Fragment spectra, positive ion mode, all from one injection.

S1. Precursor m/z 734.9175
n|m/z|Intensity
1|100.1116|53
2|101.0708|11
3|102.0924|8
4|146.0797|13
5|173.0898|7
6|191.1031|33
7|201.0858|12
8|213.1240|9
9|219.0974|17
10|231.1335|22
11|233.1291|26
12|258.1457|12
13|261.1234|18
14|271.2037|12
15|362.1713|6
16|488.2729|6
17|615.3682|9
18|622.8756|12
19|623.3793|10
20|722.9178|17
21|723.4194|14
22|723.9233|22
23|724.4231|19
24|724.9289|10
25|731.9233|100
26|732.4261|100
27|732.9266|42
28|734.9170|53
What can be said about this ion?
Small ions: 101.0708 C4H9N2O+, 100.1116 C6H14N+. tR 201 s.

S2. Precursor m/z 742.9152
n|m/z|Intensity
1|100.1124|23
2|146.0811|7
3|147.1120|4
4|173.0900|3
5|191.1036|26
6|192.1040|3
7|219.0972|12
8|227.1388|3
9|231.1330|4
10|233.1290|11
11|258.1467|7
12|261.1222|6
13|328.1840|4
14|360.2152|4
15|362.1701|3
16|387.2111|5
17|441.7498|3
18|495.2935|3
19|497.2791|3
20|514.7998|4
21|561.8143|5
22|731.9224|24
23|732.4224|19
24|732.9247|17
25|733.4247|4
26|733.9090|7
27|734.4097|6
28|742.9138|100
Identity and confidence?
Small ions: 147.1120 C6H15N2O2+, 146.0811 C6H12NO3+, 100.1124 C6H14N+. tR 196 s.

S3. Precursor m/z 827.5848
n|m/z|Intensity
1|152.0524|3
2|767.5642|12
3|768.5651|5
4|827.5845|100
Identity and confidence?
Ion formula probably C44H84NaO12+. Another ion of the same compound would help confirm this. (p = 0.72). tR 205 s.
Assigned peaks: 767.5642 C42H80NaO10+ (loss of C2H4O2); 827.5845 precursor

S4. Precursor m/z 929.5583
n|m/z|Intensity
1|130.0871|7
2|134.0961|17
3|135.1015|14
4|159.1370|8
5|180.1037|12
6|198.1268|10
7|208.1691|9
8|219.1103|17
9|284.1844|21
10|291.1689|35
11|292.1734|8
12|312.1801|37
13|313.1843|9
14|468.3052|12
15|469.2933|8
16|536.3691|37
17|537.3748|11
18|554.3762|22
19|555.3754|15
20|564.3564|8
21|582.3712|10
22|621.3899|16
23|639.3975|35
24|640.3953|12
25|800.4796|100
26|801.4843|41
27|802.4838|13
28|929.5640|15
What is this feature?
Small ions: 135.1015 C6H15O3+, 134.0961 C9H12N+, 130.0871 C6H12NO2+. tR 311 s.

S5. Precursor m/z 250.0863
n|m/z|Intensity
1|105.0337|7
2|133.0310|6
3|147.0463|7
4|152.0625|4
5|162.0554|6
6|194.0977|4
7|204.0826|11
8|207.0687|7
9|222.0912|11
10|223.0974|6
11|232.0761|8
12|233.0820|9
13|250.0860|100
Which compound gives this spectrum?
Likely formula C16H11NO2 ([M+H]+, ion C16H12NO2+). (p = 0.94). tR 225 s.
Structure candidates for C16H11NO2 [M+H]+, most likely first: 2-Anilino-1,4-naphthoquinone, O=C1C=C(Nc2ccccc2)C(=O)c2ccccc21: 0.26; other: 0.74
Assigned peaks: 105.0337 C7H5O+; 152.0625 C12H8+•; 162.0554 C9H8NO2+ (loss of C7H4); 207.0687 C14H9NO+•; 222.0912 C15H12NO+ (loss of CO); 232.0761 C16H10NO+ (loss of H2O); 233.0820 C16H11NO+•; 250.0860 precursor

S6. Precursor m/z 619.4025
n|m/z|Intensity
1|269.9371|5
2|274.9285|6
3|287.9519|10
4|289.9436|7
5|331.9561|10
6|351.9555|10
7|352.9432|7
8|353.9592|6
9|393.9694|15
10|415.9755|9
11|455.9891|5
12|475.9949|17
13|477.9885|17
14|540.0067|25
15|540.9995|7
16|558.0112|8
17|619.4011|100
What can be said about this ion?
Ion formula probably C30H60NaO11+. tR 215 s.

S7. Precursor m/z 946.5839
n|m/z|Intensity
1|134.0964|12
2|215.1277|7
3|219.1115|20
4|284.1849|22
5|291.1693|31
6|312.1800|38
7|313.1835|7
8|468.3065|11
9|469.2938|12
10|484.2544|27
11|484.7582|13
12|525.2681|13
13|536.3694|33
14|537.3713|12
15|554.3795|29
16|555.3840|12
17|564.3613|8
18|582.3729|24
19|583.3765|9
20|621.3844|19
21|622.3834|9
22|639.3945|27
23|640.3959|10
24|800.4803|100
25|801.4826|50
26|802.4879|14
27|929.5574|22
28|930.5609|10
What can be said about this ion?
Losses from the precursor: NH3 to 929.5574. Small ions: 134.0964 C9H12N+. tR 316 s.

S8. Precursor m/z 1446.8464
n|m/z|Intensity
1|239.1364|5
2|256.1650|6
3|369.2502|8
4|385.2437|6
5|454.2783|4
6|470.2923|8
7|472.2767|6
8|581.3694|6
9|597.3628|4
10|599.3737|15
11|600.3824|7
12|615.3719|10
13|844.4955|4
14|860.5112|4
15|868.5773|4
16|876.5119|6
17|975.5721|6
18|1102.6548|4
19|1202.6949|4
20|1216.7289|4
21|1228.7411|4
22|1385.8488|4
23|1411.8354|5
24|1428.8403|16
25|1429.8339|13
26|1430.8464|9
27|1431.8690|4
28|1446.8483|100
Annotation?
Ion formula probably C69H116N13O20+. (p = 0.77). tR 202 s.
Structure candidates for C69H115N13O20 [M+H]+, most likely first: Trichormamide B, CCCCCCCC1CC(=O)NC(C(C)CC)C(=O)NC(C(O)C(C)C)C(=O)NC(CCO)C(=O)NC(C(O)C(C)C)C(=O)NC(CCC(N)=O)C(=O)N(C)C(C(C)CC)C(=O)NC(CO)C(=O)NC(C(C)O)C(=O)N2CCCC2C(=O)NC(Cc2ccc(O)cc2)C(=O)NC(C(C)O)C(=O)N1: 0.18; other: 0.82
Assigned peaks: 256.1650 C12H22N3O3+; 1411.8354 C69H113N13O18+•; 1428.8403 C69H114N13O19+ (loss of H2O); 1429.8339 C69H115N13O19+•; 1446.8483 precursor

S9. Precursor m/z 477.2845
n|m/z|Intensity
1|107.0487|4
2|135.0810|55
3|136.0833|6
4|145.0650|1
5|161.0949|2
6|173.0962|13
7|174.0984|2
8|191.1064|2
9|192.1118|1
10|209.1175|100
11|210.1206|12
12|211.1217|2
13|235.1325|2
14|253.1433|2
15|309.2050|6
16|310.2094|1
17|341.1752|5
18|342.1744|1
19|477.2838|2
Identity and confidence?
Likely CCCCOCCOCC(O)COc1ccc(C(C)(C)c2ccc(OCC(O)CO)cc2)cc1 (C27H40O7, [M+H]+). Class: Benzene and substituted derivatives. (p = 0.74). tR 219 s.
Structure candidates for C27H40O7 [M+H]+, most likely first: CCCCOCCOCC(O)COc1ccc(C(C)(C)c2ccc(OCC(O)CO)cc2)cc1: 0.74; other: 0.26
Assigned peaks: 135.0810 C9H11O+; 173.0962 C12H13O+; 209.1175 C12H17O3+ (*C(C)(C)c1ccc(OCC(O)CO)cc1); 309.2050 C18H29O4+; 477.2838 precursor

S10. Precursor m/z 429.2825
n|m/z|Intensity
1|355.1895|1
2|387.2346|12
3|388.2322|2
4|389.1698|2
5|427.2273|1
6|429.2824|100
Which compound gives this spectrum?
Likely formula C21H42O7 ([M+Na]+, ion C21H42NaO7+). Another ion of the same compound would help confirm this. (p = 0.85). tR 210 s.
Assigned peaks: 387.2346 C18H36NaO7+ (loss of C3H6); 429.2824 precursor

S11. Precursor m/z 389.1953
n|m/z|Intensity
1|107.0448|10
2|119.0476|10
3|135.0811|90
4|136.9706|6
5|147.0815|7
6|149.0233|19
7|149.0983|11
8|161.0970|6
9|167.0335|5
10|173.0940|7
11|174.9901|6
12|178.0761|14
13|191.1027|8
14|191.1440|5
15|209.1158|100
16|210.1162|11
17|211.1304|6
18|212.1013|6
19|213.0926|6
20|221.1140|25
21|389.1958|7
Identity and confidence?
Ion formula probably C20H30NaO6+. A better scan would help confirm this. (p = 0.61). tR 219 s.
Assigned peaks: 119.0476 C6H8NaO+; 135.0811 C9H11O+; 149.0233 C8H5O3+; 161.0970 C11H13O+; 167.0335 C8H7O4+; 173.0940 C10H14NaO+; 191.1440 C13H19O+; 211.1304 C10H20NaO3+; 221.1140 C11H18NaO3+; 389.1958 precursor

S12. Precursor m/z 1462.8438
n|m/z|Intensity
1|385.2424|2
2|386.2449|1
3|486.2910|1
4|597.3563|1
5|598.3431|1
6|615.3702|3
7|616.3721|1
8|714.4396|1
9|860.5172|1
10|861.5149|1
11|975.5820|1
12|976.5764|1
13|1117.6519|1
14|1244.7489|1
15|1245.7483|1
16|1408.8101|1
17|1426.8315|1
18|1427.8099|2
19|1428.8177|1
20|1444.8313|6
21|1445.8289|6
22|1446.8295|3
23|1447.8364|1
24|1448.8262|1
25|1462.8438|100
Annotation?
Losses from the precursor: H2O to 1444.8313, H2O + NH3 to 1427.8099. tR 196 s.

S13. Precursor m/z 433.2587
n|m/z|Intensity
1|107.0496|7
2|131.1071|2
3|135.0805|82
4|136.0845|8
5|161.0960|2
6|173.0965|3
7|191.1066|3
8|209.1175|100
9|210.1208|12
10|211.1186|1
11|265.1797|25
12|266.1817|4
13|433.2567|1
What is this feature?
Tentatively CCCCOCC(O)COc1ccc(C(C)(C)c2ccc(OCC(O)CO)cc2)cc1 (C25H36O6, [M+H]+). Class: Benzene and substituted derivatives. (p = 0.52). tR 225 s.
Structure candidates for C25H36O6 [M+H]+, most likely first: CCCCOCC(O)COc1ccc(C(C)(C)c2ccc(OCC(O)CO)cc2)cc1: 0.52; CC(C)COCC(O)COc1ccc(C(C)(C)c2ccc(OCC(O)CO)cc2)cc1 (in silico): 0.03; other: 0.45
Assigned peaks: 107.0496 C7H7O+; 135.0805 C9H11O+; 209.1175 C12H17O3+; 265.1797 C16H25O3+; 433.2567 precursor

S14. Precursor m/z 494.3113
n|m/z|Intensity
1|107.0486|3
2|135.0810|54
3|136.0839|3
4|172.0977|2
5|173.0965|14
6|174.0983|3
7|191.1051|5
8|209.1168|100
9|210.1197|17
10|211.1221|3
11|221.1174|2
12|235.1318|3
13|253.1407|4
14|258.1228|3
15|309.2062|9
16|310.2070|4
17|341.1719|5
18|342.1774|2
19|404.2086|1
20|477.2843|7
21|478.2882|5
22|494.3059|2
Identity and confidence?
Likely CCCCOCCOCC(O)COc1ccc(C(C)(C)c2ccc(OCC(O)CO)cc2)cc1 (C27H40O7, [M+NH4]+). Class: Benzene and substituted derivatives. (p = 0.77). tR 221 s.
Structure candidates for C27H40O7 [M+NH4]+, most likely first: CCCCOCCOCC(O)COc1ccc(C(C)(C)c2ccc(OCC(O)CO)cc2)cc1: 0.77; other: 0.23
Assigned peaks: 135.0810 C9H11O+; 173.0965 C12H13O+; 209.1168 C12H17O3+ (*C(C)(C)c1ccc(OCC(O)CO)cc1); 309.2062 C18H29O4+; 477.2843 C27H41O7+ (loss of NH3); 494.3059 precursor

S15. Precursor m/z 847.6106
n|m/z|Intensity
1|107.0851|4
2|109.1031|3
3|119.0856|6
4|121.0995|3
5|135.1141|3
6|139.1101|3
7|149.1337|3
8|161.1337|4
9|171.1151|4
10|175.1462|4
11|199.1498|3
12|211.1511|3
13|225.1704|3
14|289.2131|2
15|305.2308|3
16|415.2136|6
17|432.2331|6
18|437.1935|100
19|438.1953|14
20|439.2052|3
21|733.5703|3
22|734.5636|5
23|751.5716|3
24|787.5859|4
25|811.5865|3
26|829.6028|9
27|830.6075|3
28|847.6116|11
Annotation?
Ion formula probably C46H87O13+. A better scan would help confirm this. tR 235 s.

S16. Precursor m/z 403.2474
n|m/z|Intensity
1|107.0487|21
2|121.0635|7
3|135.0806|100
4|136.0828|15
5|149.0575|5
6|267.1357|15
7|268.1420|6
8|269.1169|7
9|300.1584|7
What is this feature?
Ion formula probably C24H35O5+. (p = 0.61). tR 263 s.
Assigned peaks: 107.0487 C7H7O+; 135.0806 C9H11O+

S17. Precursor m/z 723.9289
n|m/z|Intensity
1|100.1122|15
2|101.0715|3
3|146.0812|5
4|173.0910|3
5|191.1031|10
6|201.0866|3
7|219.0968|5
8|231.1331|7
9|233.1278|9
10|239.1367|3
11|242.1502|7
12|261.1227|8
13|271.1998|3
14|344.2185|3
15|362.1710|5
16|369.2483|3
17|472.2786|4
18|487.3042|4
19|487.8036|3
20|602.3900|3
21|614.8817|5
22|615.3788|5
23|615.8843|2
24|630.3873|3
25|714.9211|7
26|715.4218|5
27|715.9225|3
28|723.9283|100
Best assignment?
Small ions: 146.0812 C6H12NO3+, 101.0715 C4H9N2O+, 100.1122 C6H14N+. tR 200 s.

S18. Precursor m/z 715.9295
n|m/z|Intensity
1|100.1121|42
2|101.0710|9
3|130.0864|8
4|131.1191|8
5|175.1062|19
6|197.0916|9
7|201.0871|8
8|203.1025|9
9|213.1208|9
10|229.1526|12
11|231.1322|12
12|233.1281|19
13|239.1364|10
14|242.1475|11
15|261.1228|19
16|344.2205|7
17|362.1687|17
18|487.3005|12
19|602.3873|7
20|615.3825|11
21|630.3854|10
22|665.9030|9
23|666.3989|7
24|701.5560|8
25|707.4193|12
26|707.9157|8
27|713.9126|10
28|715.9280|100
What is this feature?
Small ions: 101.0710 C4H9N2O+, 100.1121 C6H14N+. tR 203 s.

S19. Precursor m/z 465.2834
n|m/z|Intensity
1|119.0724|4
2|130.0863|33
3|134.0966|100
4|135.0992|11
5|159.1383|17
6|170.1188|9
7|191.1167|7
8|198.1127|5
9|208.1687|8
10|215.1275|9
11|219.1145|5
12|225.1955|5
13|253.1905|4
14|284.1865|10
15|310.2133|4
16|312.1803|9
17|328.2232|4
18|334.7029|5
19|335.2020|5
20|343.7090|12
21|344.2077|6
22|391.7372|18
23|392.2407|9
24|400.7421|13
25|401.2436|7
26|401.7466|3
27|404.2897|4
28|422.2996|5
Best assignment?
Small ions: 159.1383 C9H19O2+, 134.0966 C9H12N+. tR 316 s.

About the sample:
Sample origin: Cyanobacteria
Instrument: maXis
Dataset: Cyanobacteria Plate 32 33 34
Accession: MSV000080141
